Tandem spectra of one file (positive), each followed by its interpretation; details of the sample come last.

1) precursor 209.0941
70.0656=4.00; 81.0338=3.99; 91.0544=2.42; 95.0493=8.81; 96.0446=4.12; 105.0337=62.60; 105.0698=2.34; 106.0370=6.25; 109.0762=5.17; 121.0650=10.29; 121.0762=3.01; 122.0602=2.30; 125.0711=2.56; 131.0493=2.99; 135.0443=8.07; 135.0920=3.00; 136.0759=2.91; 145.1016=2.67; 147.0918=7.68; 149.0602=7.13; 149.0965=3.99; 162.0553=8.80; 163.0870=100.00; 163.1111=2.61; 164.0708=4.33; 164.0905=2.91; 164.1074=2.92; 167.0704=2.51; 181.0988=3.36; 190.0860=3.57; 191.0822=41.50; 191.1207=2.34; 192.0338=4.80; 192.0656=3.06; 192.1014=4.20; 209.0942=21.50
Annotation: Low-mass fragments fit 147.0918 C9H11N2+, 121.0650 C8H9O+, 109.0762 C6H9N2+. Retention time: 87 s.

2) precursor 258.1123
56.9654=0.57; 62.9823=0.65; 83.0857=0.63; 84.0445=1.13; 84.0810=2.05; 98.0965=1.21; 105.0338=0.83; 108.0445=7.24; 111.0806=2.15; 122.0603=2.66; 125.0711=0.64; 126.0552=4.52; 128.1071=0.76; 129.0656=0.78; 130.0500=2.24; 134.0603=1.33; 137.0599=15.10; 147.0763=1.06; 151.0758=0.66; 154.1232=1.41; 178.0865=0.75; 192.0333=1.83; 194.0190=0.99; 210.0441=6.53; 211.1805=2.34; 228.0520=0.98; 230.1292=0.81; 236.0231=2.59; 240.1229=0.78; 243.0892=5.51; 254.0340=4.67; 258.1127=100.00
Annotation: Ion formula probably C15H16NO3+. Retention time: 88 s.
Assigned peaks: 258.1127 = C15H16NO3+ (precursor) | 243.0892 = C14H13NO3+• | 178.0865 = C10H12NO2+ (C5H4O lost) | 151.0758 = C9H11O2+ (C6H5NO lost) | 137.0599 = C8H9O2+ (C7H7NO lost) | 134.0603 = C8H8NO+ (C7H8O2 lost) | 130.0500 = C5H8NO3+ (C10H8 lost) | 126.0552 = C6H8NO2+ (C9H8O lost) | 122.0603 = C7H8NO+ (C8H8O2 lost) | 111.0806 = C7H11O+ (C8H5NO2 lost) | 108.0445 = C6H6NO+ (C9H10O2 lost) | 105.0338 = C7H5O+ (C8H11NO2 lost) | 84.0810 = C5H10N+ (C10H6O3 lost) | 84.0445 = C4H6NO+ (C11H10O2 lost) | 83.0857 = C6H11+ (C9H5NO3 lost)

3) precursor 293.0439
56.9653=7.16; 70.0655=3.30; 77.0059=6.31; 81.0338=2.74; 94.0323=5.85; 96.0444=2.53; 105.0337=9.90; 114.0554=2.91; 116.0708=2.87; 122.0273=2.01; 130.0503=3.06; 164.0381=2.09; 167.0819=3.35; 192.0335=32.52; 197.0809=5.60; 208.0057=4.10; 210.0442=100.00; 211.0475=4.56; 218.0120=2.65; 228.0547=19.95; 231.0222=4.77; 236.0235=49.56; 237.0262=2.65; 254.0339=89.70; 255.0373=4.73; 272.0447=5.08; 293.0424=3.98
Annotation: Reads as calcium adduct ion (CaC11H13N2O5+). Retention time: 88 s.

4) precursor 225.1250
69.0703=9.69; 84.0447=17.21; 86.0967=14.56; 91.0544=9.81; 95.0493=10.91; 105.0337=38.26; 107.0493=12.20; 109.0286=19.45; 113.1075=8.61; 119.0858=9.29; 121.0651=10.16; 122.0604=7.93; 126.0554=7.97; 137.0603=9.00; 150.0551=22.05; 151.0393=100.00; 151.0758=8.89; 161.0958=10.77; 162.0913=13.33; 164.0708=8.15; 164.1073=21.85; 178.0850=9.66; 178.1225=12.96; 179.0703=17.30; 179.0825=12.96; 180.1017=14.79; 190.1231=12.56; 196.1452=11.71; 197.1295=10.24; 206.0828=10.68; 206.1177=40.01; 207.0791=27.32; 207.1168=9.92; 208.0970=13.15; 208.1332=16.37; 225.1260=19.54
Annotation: Ion C11H17N2O3+, likely [M+H]+ of C11H16N2O3; structure open. This scan alone may not settle the call. Retention time: 88 s.
Assigned peaks: 225.1260 = C11H17N2O3+ (precursor) | 208.0970 = C11H14NO3+ (NH3 lost) | 197.1295 = C10H17N2O2+ (CO lost) | 180.1017 = C10H14NO2+ (CH3NO lost) | 179.0825 = C9H11N2O2+ (C2H6O lost) | 179.0703 = C10H11O3+ (CH6N2 lost) | 164.1073 = C10H14NO+ (CH3NO2 lost) | 164.0708 = C9H10NO2+ (C2H7NO lost) | 162.0913 = C10H12NO+ (CH5NO2 lost) | 151.0758 = C9H11O2+ (C2H6N2O lost) | 151.0393 = C8H7O3+ (C3H10N2 lost) | 150.0551 = C8H8NO2+ (C3H9NO lost) | 137.0603 = C8H9O2+ (C3H8N2O lost) | 126.0554 = C6H8NO2+ (C5H9NO lost) | 122.0604 = C7H8NO+ (C4H9NO2 lost) | 121.0651 = C8H9O+ (C3H8N2O2 lost) | 119.0858 = C9H11+ (C2H6N2O3 lost) | 113.1075 = C6H13N2+ (C5H4O3 lost) | 109.0286 = C6H5O2+ (C5H12N2O lost) | 107.0493 = C7H7O+ (C4H10N2O2 lost) | 105.0337 = C7H5O+ (C4H12N2O2 lost) | 95.0493 = C6H7O+ (C5H10N2O2 lost) | 91.0544 = C7H7+ (C4H10N2O3 lost) | 86.0967 = C5H12N+ (C6H5NO3 lost) | 84.0447 = C4H6NO+ (C7H11NO2 lost) | 69.0703 = C5H9+ (C6H8N2O3 lost)

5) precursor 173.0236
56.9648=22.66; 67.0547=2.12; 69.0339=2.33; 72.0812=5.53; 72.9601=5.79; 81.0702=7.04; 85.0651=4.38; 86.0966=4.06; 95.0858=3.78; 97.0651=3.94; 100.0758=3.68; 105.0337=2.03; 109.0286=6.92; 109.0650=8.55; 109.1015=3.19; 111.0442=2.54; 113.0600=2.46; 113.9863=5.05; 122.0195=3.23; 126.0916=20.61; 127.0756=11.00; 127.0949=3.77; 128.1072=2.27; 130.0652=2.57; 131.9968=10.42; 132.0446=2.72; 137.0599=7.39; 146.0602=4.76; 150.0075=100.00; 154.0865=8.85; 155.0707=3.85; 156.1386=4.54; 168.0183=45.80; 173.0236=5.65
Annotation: Ion formula probably C10H5O3+. Another ion of the same compound would help confirm this. Some main peaks are unassigned, so the spectrum may be mixed. Retention time: 88 s.

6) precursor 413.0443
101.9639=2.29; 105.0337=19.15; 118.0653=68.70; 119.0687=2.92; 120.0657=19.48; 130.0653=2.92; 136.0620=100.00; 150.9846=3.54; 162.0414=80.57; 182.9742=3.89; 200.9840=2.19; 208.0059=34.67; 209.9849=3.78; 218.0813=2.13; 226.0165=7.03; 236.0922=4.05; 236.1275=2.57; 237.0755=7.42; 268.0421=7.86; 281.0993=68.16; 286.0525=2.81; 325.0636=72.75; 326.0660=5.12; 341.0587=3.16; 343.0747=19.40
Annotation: Low-mass fragments fit 120.0657 C4H10NO3+, 118.0653 C8H8N+. Retention time: 89 s.

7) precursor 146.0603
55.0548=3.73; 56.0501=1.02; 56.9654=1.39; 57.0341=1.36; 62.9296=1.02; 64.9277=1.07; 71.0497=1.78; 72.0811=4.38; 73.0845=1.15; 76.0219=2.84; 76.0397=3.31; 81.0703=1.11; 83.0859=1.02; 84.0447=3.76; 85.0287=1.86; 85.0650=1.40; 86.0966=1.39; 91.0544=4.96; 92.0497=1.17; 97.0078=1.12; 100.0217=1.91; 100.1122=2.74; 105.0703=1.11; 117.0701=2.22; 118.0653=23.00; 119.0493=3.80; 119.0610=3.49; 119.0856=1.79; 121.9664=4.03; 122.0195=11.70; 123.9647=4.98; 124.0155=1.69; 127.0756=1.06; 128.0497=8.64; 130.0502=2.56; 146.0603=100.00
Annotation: Composition C9H8NO+; not identified further. Retention time: 89 s.

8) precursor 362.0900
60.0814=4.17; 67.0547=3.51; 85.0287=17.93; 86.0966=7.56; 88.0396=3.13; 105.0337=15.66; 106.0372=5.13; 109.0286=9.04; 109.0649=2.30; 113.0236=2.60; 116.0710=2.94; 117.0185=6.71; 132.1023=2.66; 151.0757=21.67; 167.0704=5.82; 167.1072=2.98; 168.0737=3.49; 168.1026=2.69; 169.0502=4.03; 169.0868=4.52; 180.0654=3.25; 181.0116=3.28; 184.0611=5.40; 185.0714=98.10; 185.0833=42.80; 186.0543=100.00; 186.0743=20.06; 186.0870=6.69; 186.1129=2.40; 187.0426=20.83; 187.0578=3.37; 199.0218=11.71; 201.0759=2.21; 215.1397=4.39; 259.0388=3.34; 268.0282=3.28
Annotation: Ranked ion formulas (unconfirmed): C16H17N3O5P+, score 0.71. The first would be C16H16N3O5P as [M+H]+. Assuming C16H17N3O5P+: main product ions: 186.0543 C11H8NO2+, 185.0714 C11H9N2O+, 151.0757 C9H11O2+, 109.0286 C6H5O2+, 105.0337 C7H5O+, 85.0287 C4H5O2+, 60.0814 C3H10N+. Retention time: 90 s.

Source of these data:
Sample origin: Homo sapiens
Acquired on: Q Exactive
Preparation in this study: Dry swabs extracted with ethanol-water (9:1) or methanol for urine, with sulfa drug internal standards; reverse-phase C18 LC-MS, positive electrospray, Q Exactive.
Material: urine
Method: C18 positive ESI, Q Exactive
Extract: methanol
Clinical group: healthy
Study: Amerindians UrbanizationGradient
